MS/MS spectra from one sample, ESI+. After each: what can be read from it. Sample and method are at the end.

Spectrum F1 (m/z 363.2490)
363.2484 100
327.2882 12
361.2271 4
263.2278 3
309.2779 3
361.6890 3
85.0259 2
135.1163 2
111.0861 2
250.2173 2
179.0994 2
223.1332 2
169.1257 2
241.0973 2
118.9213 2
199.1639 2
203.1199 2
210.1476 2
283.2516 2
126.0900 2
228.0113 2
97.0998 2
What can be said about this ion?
Fragments with one fitting formula: 135.1163 C10H15+, 97.0998 C7H13+. It comes off at 7.6 min.

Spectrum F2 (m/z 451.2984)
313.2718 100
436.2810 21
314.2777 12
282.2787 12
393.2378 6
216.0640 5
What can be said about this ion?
Tentative composition C22H45NO6P+. What was isolated is the M+1 isotope of that ion. It comes off at 7.6 min.

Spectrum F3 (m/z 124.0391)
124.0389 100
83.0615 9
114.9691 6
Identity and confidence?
The ion is C6H6NO2+. A better scan would help confirm this. It comes off at 7.5 min.

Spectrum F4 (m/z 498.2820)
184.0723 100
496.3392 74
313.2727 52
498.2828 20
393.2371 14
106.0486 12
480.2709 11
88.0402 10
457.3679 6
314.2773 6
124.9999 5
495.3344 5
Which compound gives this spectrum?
Tentatively the lipid LPS 16:0 (C22H44NO9P, [M+H]+). It comes off at 7.5 min.
Annotated peaks: m/z 88.0402 C3H6NO2+ | m/z 106.0486 C3H8NO3+ | m/z 124.9999 C2H6O4P+ | m/z 184.0723 C5H15NO4P+ | m/z 313.2727 C19H37O3+ | m/z 393.2371 C19H38O6P+ | m/z 480.2709 C22H43NO8P+ (loss of H2O) | m/z 498.2828 C22H45NO9P+ precursor

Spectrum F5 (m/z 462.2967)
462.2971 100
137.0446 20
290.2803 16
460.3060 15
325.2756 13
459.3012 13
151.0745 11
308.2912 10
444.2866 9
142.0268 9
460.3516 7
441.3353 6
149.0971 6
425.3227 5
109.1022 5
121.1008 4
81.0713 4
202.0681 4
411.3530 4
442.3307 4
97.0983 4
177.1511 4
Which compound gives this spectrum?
Tentative composition C23H45NO6P+. A better scan would help confirm this. It comes off at 7.6 min.

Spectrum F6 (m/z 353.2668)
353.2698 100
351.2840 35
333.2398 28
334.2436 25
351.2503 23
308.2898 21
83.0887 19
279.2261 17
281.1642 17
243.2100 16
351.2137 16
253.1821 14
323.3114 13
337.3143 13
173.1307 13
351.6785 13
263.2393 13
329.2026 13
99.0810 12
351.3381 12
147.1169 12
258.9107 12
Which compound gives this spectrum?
Tentative composition C21H37O4+. A better scan would help confirm this. It comes off at 7.7 min.

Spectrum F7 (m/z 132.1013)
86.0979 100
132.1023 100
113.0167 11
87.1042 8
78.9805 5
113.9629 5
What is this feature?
The ion is C6H14NO2+. It comes off at 7.6 min.

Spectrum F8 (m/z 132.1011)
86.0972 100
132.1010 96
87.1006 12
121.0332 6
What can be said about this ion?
Tentatively Leucine, CC(C)CC(N)C(=O)O or a related isomer (C6H13NO2, [M+H]+). Likely class: Carboxylic acids and derivatives. It comes off at 7.6 min.
Possible structures for C6H13NO2 [M+H]+ (probability): Leucine, CC(C)CC(N)C(=O)O, p=0.61 | Isoleucine, CCC(C)C(N)C(=O)O, p=0.07 | something else, p=0.32
Annotated peaks: m/z 86.0972 C5H12N+ (loss of CH2O2) | m/z 132.1010 C6H14NO2+ precursor

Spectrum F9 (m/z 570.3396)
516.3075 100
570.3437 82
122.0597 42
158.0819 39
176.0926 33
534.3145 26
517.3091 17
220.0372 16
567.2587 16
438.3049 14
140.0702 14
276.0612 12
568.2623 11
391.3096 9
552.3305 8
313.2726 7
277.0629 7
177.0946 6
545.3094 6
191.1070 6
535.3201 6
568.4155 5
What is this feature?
Formula candidates: C31H49NNaO7+ (85% of fragment height). Mass differences fit 3 H2O to 516.3075. It comes off at 7.8 min.

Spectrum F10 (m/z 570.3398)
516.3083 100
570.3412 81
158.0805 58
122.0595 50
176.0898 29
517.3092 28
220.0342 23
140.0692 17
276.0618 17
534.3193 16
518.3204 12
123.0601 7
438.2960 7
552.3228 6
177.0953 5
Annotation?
Mass differences fit 2 H2O to 534.3193, 3 H2O to 516.3083. It comes off at 7.7 min.

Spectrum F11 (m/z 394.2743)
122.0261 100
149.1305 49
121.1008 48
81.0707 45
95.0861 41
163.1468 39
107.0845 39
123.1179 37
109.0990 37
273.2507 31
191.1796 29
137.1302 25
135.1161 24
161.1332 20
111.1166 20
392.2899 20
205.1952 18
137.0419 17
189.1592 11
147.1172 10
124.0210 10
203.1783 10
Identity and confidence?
[M+H]+ of C23H39NO2S; best candidate, uncertain: S-geranylgeranyl-cysteine, CC(C)=CCCC(C)=CCCC(C)=CCCC(C)=CCSCC(N)C(=O)O. Likely class: Prenol lipids. It comes off at 7.7 min.
Possible structures for C23H39NO2S [M+H]+ (probability): S-geranylgeranyl-cysteine, CC(C)=CCCC(C)=CCCC(C)=CCCC(C)=CCSCC(N)C(=O)O, p=0.55 | CC(C)=CCCC(C)=CCC(C=C(C)CCC=C(C)C)SCC(N)C(=O)O, p=0.06 | CC(C)=CCCC(C)=CCCC(C)=CCCC(C)=CCNC(CS)C(=O)O, p=0.05 | CC(C)=CCCC(C)=CCCC(C)=CCCC(C)=CCOC(=O)C(N)CS, p=0.03 | something else, p=0.31
Annotated peaks: m/z 81.0707 C6H9+ | m/z 95.0861 C7H11+ | m/z 107.0845 C8H11+ | m/z 111.1166 C8H15+ | m/z 121.1008 C9H13+ | m/z 122.0261 C3H8NO2S+ | m/z 124.0210 C6H6NS+ | m/z 135.1161 C10H15+ | m/z 137.0419 C8H9S+ | m/z 147.1172 C11H15+ | m/z 149.1305 C11H17+ | m/z 161.1332 C12H17+ | m/z 163.1468 C12H19+ | m/z 191.1796 C14H23+ | m/z 203.1783 C15H23+ | m/z 205.1952 C15H25+

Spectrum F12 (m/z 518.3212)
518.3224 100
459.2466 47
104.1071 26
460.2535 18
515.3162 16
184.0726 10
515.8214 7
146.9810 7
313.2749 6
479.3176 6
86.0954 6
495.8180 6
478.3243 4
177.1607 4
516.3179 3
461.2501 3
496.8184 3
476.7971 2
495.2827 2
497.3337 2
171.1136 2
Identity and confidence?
Tentatively the lipid LPC 16:0 (C24H50NO7P, [M+Na]+). It comes off at 7.6 min.
Annotated peaks: m/z 86.0954 C5H12N+ | m/z 104.1071 C5H14NO+ | m/z 146.9810 C2H5NaO4P+ | m/z 459.2466 C21H41NaO7P+ (loss of C3H9N)

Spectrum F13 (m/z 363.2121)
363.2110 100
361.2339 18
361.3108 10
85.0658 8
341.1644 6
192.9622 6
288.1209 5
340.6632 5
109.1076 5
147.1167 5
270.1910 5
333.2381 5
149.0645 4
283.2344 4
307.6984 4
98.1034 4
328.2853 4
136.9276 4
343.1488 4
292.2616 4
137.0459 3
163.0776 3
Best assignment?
Fragments with one fitting formula: 147.1167 C11H15+, 85.0658 C5H9O+. It comes off at 7.6 min.

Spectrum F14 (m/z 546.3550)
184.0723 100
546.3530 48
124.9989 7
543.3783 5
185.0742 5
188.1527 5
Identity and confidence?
Tentatively the lipid LPC 20:3 (C28H52NO7P, [M+H]+). It comes off at 7.6 min.
Annotated peaks: m/z 124.9989 C2H6O4P+ | m/z 184.0723 C5H15NO4P+ | m/z 546.3530 C28H53NO7P+ precursor

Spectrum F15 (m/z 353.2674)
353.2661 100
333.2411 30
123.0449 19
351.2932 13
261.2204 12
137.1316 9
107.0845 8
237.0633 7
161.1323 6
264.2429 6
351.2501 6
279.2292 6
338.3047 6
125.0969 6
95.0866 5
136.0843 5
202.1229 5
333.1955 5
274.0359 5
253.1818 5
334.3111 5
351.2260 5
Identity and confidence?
Tentative composition C21H37O4+. A better scan would help confirm this. It comes off at 7.6 min.

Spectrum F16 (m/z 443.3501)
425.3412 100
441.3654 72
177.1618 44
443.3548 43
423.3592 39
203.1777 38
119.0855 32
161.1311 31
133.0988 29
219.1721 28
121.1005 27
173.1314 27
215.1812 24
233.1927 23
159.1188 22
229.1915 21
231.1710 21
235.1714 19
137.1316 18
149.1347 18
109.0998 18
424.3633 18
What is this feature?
The ion is C29H47O3+. A better scan would help confirm this. It comes off at 7.7 min.
Annotated peaks: m/z 109.0998 C8H13+ | m/z 119.0855 C9H11+ | m/z 121.1005 C9H13+ | m/z 137.1316 C10H17+ | m/z 161.1311 C12H17+ | m/z 173.1314 C13H17+ | m/z 177.1618 C13H21+ | m/z 203.1777 C15H23+ | m/z 219.1721 C15H23O+ | m/z 425.3412 C29H45O2+ (loss of H2O) | m/z 443.3548 C29H47O3+ precursor

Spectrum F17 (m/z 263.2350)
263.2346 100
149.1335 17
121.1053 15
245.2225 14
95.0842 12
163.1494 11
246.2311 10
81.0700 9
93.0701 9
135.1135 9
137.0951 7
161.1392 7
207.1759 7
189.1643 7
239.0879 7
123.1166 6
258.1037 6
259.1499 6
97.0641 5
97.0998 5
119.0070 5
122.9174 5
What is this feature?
The ion is C18H31O+. It comes off at 7.8 min.

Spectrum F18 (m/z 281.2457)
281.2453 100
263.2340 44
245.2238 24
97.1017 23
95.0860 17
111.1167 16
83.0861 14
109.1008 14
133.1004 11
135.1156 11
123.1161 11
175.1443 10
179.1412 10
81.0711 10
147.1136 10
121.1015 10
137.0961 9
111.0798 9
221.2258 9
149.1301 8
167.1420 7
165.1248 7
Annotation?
The ion is C18H33O2+. A better scan would help confirm this. It comes off at 7.8 min.
Annotated peaks: m/z 81.0711 C6H9+ | m/z 83.0861 C6H11+ | m/z 95.0860 C7H11+ | m/z 97.1017 C7H13+ | m/z 109.1008 C8H13+ | m/z 111.0798 C7H11O+ | m/z 111.1167 C8H15+ | m/z 121.1015 C9H13+ | m/z 123.1161 C9H15+ | m/z 133.1004 C10H13+ | m/z 135.1156 C10H15+ | m/z 137.0961 C9H13O+ | m/z 167.1420 C11H19O+ | m/z 179.1412 C12H19O+ | m/z 221.2258 C16H29+ (loss of C2H4O2) | m/z 245.2238 C18H29+ (loss of 2 H2O) | m/z 263.2340 C18H31O+ (loss of H2O) | m/z 281.2453 C18H33O2+ precursor

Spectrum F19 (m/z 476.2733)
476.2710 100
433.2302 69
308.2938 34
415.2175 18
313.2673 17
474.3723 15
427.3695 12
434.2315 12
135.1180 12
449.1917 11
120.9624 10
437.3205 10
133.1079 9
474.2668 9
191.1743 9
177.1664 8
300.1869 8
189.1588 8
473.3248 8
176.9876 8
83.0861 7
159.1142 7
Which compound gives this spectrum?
Likely the lipid LPE 16:0 (C21H44NO7P, [M+Na]+). It comes off at 7.6 min.
Annotated peaks: m/z 83.0861 C6H11+ | m/z 415.2175 C19H37NaO6P+ (loss of C2H7NO) | m/z 433.2302 C19H39NaO7P+ (loss of C2H5N) | m/z 476.2710 C21H44NNaO7P+ precursor

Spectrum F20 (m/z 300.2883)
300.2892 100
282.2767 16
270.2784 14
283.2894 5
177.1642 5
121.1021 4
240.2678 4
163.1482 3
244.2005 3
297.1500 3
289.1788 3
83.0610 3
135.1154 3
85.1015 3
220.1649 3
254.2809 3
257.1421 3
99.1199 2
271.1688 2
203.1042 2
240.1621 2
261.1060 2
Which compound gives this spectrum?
The ion is C18H38NO2+. It comes off at 7.7 min.

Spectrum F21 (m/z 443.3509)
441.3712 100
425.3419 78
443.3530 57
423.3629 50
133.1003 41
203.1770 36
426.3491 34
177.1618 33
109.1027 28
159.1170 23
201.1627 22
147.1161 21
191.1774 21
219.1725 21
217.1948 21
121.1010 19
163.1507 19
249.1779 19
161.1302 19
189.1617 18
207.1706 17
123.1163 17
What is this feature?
The ion is C29H47O3+. It comes off at 7.7 min.
Annotated peaks: m/z 121.1010 C9H13+ | m/z 123.1163 C9H15+ | m/z 133.1003 C10H13+ | m/z 147.1161 C11H15+ | m/z 159.1170 C12H15+ | m/z 177.1618 C13H21+ | m/z 189.1617 C14H21+ | m/z 191.1774 C14H23+ | m/z 201.1627 C15H21+ | m/z 203.1770 C15H23+ | m/z 217.1948 C16H25+ | m/z 219.1725 C15H23O+ | m/z 425.3419 C29H45O2+ (loss of H2O) | m/z 443.3530 C29H47O3+ precursor

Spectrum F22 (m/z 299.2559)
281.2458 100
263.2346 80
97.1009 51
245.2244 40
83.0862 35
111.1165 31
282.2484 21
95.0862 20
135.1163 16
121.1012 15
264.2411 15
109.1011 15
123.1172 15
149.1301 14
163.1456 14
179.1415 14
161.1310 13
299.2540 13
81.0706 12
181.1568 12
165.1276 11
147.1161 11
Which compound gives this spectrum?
The ion is C18H35O3+. It comes off at 7.8 min.
Annotated peaks: m/z 81.0706 C6H9+ | m/z 83.0862 C6H11+ | m/z 95.0862 C7H11+ | m/z 97.1009 C7H13+ | m/z 109.1011 C8H13+ | m/z 111.1165 C8H15+ | m/z 121.1012 C9H13+ | m/z 123.1172 C9H15+ | m/z 135.1163 C10H15+ | m/z 147.1161 C11H15+ | m/z 161.1310 C12H17+ | m/z 181.1568 C12H21O+ | m/z 245.2244 C18H29+ (loss of 3 H2O) | m/z 263.2346 C18H31O+ (loss of 2 H2O) | m/z 281.2458 C18H33O2+ (loss of H2O) | m/z 299.2540 C18H35O3+ precursor

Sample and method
Species: Mus musculus
Instrument: maXis
Study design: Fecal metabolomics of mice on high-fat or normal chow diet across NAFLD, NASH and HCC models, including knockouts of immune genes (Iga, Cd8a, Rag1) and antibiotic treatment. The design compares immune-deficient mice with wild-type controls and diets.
Sample: extract: ethanol-water (9:1); material: feces; time: 2 months; method: reverse phase C18, ESI positive, maXis Impact HD; antibiotics: none; strain: C57Bl/6; treatment: normal chow diet
Study: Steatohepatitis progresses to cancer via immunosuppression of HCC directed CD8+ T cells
